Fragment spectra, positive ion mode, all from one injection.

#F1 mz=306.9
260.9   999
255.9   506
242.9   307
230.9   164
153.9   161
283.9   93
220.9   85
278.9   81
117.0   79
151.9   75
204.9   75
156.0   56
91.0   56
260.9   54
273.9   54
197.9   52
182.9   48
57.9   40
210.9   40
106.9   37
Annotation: Likely inorganic or metal-containing ion. Estimated probability 0.80. RT 711 s.

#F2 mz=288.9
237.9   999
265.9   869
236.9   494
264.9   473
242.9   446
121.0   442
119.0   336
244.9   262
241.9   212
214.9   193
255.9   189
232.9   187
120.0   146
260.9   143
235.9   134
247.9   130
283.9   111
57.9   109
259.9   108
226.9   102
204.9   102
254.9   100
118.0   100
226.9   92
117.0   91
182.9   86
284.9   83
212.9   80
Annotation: Likely inorganic or metal-containing ion. Estimated probability 0.80. RT 713 s.

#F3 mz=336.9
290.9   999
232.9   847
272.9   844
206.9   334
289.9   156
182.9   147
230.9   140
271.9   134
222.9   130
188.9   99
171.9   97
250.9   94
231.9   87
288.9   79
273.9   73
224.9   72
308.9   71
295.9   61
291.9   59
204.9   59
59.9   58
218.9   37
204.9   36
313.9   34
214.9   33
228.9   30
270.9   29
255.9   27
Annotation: Likely inorganic or metal-containing ion. Estimated probability 0.80. RT 713 s.

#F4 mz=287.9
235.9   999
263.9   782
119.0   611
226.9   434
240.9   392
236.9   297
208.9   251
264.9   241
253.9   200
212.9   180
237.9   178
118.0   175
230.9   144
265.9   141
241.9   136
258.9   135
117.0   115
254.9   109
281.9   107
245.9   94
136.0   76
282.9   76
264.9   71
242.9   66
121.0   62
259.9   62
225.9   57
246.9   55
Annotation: Likely inorganic or metal-containing ion. Estimated probability 0.80. RT 714 s.

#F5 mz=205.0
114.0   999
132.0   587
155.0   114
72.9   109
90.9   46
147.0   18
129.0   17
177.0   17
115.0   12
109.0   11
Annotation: Likely inorganic or metal-containing ion. Estimated probability 0.80. RT 718 s.

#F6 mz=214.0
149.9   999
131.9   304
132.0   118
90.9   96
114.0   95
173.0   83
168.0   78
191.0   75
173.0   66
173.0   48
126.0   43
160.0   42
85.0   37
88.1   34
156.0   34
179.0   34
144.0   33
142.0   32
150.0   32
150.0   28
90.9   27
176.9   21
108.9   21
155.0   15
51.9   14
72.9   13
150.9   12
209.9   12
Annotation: Likely inorganic or metal-containing ion. Estimated probability 0.80. RT 723 s.

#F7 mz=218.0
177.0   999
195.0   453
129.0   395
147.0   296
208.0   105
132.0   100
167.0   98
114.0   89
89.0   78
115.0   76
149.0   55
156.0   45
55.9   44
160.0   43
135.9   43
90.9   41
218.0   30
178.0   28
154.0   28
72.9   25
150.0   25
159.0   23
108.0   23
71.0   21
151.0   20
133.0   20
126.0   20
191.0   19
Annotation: Likely inorganic or metal-containing ion. Estimated probability 0.80. RT 732 s.

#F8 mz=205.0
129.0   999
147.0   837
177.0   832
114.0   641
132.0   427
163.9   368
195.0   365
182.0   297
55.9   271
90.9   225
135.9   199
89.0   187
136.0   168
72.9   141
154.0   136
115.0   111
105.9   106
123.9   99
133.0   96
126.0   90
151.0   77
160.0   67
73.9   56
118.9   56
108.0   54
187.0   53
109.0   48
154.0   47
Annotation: Likely inorganic or metal-containing ion. Estimated probability 0.80. RT 736 s.

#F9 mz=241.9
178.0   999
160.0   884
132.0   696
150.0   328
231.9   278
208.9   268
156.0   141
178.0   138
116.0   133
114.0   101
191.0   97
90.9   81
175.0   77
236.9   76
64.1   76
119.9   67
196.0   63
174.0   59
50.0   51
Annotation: Likely inorganic or metal-containing ion. Estimated probability 0.80. RT 743 s.

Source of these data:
Acquired on: Q Exactive
Run type: blank
Method: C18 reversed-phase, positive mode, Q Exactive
Project: SEED - - part 1 Jan 2018
